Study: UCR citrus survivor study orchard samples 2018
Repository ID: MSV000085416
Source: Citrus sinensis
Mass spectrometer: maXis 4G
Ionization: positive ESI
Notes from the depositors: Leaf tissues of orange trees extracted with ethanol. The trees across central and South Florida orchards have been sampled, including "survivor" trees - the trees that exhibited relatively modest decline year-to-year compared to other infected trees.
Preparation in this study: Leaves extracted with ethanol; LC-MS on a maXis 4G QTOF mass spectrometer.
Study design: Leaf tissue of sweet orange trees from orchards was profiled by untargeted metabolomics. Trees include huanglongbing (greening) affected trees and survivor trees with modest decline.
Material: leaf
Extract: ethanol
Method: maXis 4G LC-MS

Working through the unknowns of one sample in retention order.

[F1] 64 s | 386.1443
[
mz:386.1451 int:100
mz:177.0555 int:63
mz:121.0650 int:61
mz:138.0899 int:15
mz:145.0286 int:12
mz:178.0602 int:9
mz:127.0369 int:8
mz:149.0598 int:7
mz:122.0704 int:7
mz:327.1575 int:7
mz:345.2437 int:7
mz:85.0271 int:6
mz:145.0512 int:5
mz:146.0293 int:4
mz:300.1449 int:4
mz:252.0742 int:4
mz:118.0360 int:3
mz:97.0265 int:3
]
Ion formula C17H24NO9+; adduct and structure open. This scan alone may not settle the call.

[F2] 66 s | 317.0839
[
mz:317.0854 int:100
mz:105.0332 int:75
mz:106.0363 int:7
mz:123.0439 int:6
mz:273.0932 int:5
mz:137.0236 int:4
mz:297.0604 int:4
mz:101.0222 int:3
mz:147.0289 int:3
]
By mass alone: 123.0439 C7H7O2+.

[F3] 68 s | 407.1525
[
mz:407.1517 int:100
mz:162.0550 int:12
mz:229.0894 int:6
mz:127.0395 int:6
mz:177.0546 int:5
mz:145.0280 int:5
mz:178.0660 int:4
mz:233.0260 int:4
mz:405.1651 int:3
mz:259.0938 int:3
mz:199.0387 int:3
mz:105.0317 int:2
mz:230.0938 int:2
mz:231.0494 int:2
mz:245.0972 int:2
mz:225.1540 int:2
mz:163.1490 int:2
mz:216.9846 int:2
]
By mass alone: 127.0395 C6H7O3+.

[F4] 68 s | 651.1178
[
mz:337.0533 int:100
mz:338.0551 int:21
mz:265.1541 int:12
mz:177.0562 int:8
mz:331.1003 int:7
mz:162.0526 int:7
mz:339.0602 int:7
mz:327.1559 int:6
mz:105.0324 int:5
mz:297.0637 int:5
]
Ion formula probably C26H28NaO18+. This scan alone may not settle the call. (p = 0.72).
Assigned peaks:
- 327.1559 = C18H24NaO4+
- 105.0324 = C7H5O+

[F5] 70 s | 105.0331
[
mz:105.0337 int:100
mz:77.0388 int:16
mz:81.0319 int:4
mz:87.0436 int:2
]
Ion formula probably C7H5O+. (p = 0.79).
Assigned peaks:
- 105.0337 = C7H5O+ (precursor)
- 77.0388 = C6H5+ (loss of CO)
Ranked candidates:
- hept-2-en-4,6-diynal, C#CC#CC=CC=O as [M+H]+: 26%
- 4-hydroxybenzaldehyde, O=Cc1ccc(O)cc1 as [M+H-H2O]+: 4%
- cyclohexa-1,2,3,5-tetraene-1-carbaldehyde, O=CC1=C=C=CC=C1 as [M+H]+: 3%
- something else: 67%

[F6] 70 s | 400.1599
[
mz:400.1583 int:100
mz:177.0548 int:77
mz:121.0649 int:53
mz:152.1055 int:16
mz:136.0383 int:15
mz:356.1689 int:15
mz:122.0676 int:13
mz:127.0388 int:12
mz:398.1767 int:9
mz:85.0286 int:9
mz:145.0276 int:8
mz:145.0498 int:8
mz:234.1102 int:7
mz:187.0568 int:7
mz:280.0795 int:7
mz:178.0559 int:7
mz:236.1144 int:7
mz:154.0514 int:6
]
C18H26NO9+; most likely C18H25NO9 as [M+H]+. No structure assigned. This scan alone may not settle the call. (p = 0.89).
Assigned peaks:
- 400.1583 = C18H26NO9+ (precursor)
- 356.1689 = C17H26NO7+ (loss of CO2)
- 177.0548 = C10H9O3+
- 145.0498 = C6H9O4+
- 145.0276 = C9H5O2+
- 136.0383 = C7H6NO2+
- 127.0388 = C6H7O3+
- 121.0649 = C8H9O+
- 85.0286 = C4H5O2+
Ranked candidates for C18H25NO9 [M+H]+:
- CNCCc1ccc(OC2OC(COC(=O)CC(=O)O)C(O)C(O)C2O)cc1 (in silico): 18%
- something else: 82%

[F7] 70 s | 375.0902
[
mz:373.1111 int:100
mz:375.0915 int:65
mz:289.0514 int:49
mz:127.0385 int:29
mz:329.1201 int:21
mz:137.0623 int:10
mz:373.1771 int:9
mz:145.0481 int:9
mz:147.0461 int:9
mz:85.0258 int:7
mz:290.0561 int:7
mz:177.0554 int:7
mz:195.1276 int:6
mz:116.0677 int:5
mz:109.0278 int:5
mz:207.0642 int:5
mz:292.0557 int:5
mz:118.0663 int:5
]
Ion formula probably C13H20NaO11+. This scan alone may not settle the call.

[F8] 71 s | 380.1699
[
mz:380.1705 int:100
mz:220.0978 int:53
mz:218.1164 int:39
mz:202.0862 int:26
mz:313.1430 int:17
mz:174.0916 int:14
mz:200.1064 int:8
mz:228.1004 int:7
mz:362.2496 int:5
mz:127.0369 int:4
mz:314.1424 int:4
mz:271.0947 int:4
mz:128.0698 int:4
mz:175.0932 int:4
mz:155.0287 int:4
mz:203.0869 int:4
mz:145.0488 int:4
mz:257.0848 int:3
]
Ion formula probably C19H26NO7+. This scan alone may not settle the call. (p = 0.77).
Assigned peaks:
- 380.1705 = C19H26NO7+ (precursor)
- 271.0947 = C16H15O4+ (loss of C3H11NO3)
- 228.1004 = C14H14NO2+ (loss of C5H12O5)
- 218.1164 = C13H16NO2+ (loss of C6H10O5)
- 202.0862 = C12H12NO2+ (loss of C7H14O5)
- 200.1064 = C13H14NO+ (loss of C6H12O6)
- 174.0916 = C11H12NO+
- 145.0488 = C6H9O4+
- 128.0698 = C6H10NO2+

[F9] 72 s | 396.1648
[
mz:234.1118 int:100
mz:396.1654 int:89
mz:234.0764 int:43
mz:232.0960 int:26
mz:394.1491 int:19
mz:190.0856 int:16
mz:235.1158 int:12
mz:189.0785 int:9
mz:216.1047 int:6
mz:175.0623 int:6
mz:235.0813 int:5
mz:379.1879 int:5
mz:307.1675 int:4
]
Ion formula probably C19H26NO8+. (p = 0.61).
Assigned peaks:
- 396.1654 = C19H26NO8+ (precursor)
- 234.1118 = C13H16NO3+ (loss of C6H10O5)
- 234.0764 = C12H12NO4+ (loss of C7H14O4)
- 232.0960 = C13H14NO3+ (loss of C6H12O5)
- 190.0856 = C11H12NO2+

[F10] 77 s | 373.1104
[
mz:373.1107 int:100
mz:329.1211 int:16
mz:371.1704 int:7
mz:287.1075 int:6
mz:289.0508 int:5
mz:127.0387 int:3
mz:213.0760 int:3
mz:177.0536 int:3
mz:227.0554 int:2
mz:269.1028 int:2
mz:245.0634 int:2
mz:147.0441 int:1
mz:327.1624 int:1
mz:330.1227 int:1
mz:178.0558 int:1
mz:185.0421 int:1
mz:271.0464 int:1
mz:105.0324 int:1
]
Ion formula probably C14H22NaO10+. (p = 0.83).
Assigned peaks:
- 373.1107 = C14H22NaO10+ (precursor)
- 329.1211 = C13H22NaO8+ (loss of CO2)
- 269.1028 = C13H17O6+ (loss of CH5NaO4)
- 245.0634 = C8H14NaO7+ (loss of C6H8O3)
- 227.0554 = C10H11O6+ (loss of C4H11NaO4)
- 213.0760 = C10H13O5+ (loss of C4H9NaO5)
- 185.0421 = C6H10NaO5+ (loss of C8H12O5)
- 177.0536 = C10H9O3+ (loss of C4H13NaO7)
- 147.0441 = C9H7O2+
- 127.0387 = C6H7O3+
- 105.0324 = C7H5O+

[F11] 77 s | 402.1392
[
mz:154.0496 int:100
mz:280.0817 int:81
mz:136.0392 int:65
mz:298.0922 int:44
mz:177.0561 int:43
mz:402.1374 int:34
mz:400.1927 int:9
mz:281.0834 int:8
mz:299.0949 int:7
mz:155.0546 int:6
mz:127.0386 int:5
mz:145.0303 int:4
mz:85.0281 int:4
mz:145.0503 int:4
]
C17H24NO10+; most likely C17H23NO10 as [M+H]+. No structure assigned. (p = 0.79).
Assigned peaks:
- 402.1374 = C17H24NO10+ (precursor)
- 298.0922 = C13H16NO7+ (loss of C4H8O3)
- 280.0817 = C13H14NO6+ (loss of C4H10O4)
- 177.0561 = C13H7N+•
- 154.0496 = C7H8NO3+
- 136.0392 = C7H6NO2+
- 127.0386 = C6H7O3+
- 85.0281 = C4H5O2+
Ranked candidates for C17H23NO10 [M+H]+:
- CC(C)(OC1OC(COC(=O)c2cc(N)ccc2O)C(O)C(O)C1O)C(=O)O (in silico): 16%
- CC(CC(=O)O)OC1OC(COC(=O)c2cc(N)ccc2O)C(O)C(O)C1O (in silico): 3%
- something else: 81%

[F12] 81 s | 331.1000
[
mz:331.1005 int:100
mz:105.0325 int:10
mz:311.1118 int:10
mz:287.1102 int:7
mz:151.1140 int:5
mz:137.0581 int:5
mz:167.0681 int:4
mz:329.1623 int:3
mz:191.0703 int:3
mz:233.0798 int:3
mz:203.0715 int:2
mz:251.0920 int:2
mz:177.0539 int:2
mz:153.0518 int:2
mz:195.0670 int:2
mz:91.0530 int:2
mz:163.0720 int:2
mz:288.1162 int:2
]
Mass differences fit CO2 to 287.1102.

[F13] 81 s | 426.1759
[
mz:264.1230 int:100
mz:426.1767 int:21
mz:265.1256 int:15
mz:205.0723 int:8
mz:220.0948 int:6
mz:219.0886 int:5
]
C20H28NO9+; most likely C20H27NO9 as [M+H]+. No structure assigned. (p = 0.87).
Assigned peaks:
- 426.1767 = C20H28NO9+ (precursor)
- 264.1230 = C14H18NO4+ (loss of C6H10O5)

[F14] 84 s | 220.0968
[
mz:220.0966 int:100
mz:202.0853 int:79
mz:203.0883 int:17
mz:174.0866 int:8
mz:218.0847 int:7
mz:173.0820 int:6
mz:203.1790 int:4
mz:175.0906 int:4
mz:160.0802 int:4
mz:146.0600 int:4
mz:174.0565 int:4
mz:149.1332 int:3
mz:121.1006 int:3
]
Ion formula C12H14NO3+; adduct and structure open. This scan alone may not settle the call. (p = 0.96).
Assigned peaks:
- 220.0966 = C12H14NO3+ (precursor)
- 202.0853 = C12H12NO2+ (loss of H2O)
- 146.0600 = C9H8NO+ (loss of C3H6O2)
- 121.1006 = C9H13+ (loss of C3HNO3)

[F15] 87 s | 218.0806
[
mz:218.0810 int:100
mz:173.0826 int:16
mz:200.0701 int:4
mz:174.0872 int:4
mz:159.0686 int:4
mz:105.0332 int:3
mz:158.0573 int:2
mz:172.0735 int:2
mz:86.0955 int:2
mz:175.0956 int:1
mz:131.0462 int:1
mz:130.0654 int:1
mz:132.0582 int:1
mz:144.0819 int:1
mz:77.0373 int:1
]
C12H12NO3+; most likely C12H11NO3 as [M+H]+. No structure assigned. This scan alone may not settle the call. (p = 0.81).
Assigned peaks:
- 218.0810 = C12H12NO3+ (precursor)
- 200.0701 = C12H10NO2+ (loss of H2O)
- 173.0826 = C11H11NO+•
- 130.0654 = C9H8N+ (loss of C3H4O3)
- 105.0332 = C7H5O+ (loss of C5H7NO2)
Ranked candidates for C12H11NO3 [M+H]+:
- 2-(1-methyl-4-oxoquinolin-2-yl)acetic acid, Cn1c(CC(=O)O)cc(=O)c2ccccc21: 31%
- 2-(1-methyl-2-oxoquinolin-4-yl)acetic acid, Cn1c(=O)cc(CC(=O)O)c2ccccc21: 4%
- something else: 65%

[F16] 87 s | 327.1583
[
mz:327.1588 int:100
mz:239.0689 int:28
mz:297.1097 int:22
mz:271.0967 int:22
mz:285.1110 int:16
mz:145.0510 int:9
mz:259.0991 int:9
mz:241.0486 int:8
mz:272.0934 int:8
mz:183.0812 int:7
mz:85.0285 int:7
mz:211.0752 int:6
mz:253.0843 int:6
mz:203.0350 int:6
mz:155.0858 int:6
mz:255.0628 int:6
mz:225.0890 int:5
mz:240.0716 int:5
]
Mass differences fit C3H6 to 285.1110. By mass alone: 155.0858 C12H11+, 85.0285 C4H5O2+.

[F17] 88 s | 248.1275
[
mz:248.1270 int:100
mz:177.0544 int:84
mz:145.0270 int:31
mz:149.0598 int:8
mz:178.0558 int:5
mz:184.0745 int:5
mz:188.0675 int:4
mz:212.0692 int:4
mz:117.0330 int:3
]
Ion formula C14H18NO3+; adduct and structure open. This scan alone may not settle the call. (p = 0.94).
Assigned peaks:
- 248.1270 = C14H18NO3+ (precursor)
- 184.0745 = C12H10NO+ (loss of C2H8O2)
- 177.0544 = C10H9O3+ (loss of C4H9N)
- 149.0598 = C9H9O2+ (loss of C5H9NO)
- 117.0330 = C8H5O+ (loss of C6H13NO2)

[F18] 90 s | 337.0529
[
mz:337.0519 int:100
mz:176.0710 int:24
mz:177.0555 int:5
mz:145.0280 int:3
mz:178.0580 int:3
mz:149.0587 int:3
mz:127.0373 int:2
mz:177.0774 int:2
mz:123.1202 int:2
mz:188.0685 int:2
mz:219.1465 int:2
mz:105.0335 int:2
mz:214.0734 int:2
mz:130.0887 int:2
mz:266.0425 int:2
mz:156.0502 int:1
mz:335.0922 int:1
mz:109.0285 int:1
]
Ion formula probably C13H14NaO9+. Another ion of the same compound would help confirm this.

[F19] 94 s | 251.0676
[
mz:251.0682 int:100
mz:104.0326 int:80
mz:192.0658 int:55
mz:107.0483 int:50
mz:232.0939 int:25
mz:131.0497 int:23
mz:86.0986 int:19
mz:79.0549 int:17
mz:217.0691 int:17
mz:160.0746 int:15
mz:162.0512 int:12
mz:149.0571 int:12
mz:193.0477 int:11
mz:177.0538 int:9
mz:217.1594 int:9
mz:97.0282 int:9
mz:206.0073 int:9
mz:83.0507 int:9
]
Ion formula probably C14H12NaO3+. This scan alone may not settle the call.

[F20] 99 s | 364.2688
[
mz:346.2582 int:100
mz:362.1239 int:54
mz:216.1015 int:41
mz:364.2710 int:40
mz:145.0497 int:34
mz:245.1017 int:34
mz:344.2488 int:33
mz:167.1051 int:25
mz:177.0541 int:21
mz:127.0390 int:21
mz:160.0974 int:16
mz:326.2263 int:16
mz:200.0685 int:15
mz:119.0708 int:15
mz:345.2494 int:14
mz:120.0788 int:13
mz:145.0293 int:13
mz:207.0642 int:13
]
C18H38NO6+; most likely C18H37NO6 as [M+H]+. No structure assigned.

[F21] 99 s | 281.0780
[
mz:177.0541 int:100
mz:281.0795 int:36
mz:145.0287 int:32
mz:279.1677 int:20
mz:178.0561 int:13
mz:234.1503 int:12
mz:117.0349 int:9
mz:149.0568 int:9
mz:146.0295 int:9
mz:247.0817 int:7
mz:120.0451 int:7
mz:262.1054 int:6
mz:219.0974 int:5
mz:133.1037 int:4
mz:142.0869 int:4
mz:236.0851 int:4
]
Ion formula probably C15H14NaO4+. (p = 0.58).
Assigned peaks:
- 281.0795 = C15H14NaO4+ (precursor)
- 177.0541 = C10H9O3+ (loss of C5H5NaO)
- 149.0568 = C7H10NaO2+ (loss of C8H4O2)
- 145.0287 = C9H5O2+ (loss of C6H9NaO2)

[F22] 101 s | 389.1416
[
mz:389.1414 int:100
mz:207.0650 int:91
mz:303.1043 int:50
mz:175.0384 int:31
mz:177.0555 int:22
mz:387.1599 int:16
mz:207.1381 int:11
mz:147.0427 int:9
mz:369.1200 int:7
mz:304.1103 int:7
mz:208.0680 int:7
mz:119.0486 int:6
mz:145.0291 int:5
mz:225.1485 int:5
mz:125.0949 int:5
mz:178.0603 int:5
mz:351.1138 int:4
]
C15H26NaO10+; most likely C15H26O10 as [M+Na]+. No structure assigned. This scan alone may not settle the call. (p = 0.76).
Assigned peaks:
- 389.1414 = C15H26NaO10+ (precursor)
- 303.1043 = C11H20NaO8+ (loss of C4H6O2)
- 225.1485 = C13H21O3+ (loss of C2H5NaO7)
- 207.1381 = C13H19O2+ (loss of C2H7NaO8)
- 207.0650 = C11H11O4+ (loss of C4H15NaO6)
- 175.0384 = C10H7O3+
- 145.0291 = C9H5O2+
- 125.0949 = C8H13O+
- 119.0486 = C8H7O+

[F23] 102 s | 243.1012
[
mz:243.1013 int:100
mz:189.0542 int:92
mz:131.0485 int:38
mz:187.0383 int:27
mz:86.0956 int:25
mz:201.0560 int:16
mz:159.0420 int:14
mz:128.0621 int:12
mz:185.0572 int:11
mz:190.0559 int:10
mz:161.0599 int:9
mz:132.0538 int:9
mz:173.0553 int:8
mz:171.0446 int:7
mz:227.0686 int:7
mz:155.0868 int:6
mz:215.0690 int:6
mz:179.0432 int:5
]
Mass differences fit C4H8 to 187.0383. By mass alone: 86.0956 C5H12N+.

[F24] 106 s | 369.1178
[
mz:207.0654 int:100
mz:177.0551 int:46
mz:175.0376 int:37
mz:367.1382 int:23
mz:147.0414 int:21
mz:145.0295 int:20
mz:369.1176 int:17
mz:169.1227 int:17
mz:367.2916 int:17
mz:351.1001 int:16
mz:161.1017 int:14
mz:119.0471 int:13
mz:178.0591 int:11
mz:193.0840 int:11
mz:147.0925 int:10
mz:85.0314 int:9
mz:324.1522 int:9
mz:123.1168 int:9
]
C17H21O9+; most likely C17H20O9 as [M+H]+. No structure assigned.

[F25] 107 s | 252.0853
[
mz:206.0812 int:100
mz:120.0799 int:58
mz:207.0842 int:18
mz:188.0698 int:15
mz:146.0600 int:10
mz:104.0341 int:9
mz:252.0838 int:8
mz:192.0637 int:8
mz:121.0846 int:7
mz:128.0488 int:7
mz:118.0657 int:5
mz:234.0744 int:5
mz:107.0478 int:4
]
[M+H]+ of C12H13NO5, probably n-carboxyacetyl-d-phenylalanine, O=C(O)CC(=O)NC(Cc1ccccc1)C(=O)O. (p = 0.73).
Assigned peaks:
- 252.0838 = C12H14NO5+ (precursor)
- 206.0812 = C11H12NO3+ (loss of CH2O2)
- 188.0698 = C11H10NO2+ (loss of CH2O2 + H2O)
- 146.0600 = C9H8NO+ (loss of C3H6O4)
- 128.0488 = C9H6N+ (loss of C3H8O5)
- 120.0799 = C8H10N+ phenylalanine immonium
- 118.0657 = C8H8N+ (loss of C4H6O5)
- 104.0341 = C3H6NO3+ (loss of C9H8O2)
Ranked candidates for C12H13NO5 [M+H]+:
- n-carboxyacetyl-d-phenylalanine, O=C(O)CC(=O)NC(Cc1ccccc1)C(=O)O: 73%
- something else: 27%
